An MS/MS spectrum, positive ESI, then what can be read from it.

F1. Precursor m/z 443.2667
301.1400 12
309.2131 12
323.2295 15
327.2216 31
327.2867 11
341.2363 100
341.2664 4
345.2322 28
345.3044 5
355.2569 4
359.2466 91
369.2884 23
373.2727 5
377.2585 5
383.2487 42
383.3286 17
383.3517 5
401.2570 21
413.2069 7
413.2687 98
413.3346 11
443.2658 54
Ion formula probably C25H41NaO3P+. Possibly formed in the source. Estimated probability 0.87. It comes off at 191 s.

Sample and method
Organism: Mus musculus
Time: 10 months
Material: plasma
Treatment: maternal Western diet plus BPA
Dataset: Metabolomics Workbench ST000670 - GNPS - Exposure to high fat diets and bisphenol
Keywords: Metabolomics Workbench, ST000670, MS analysis
MassIVE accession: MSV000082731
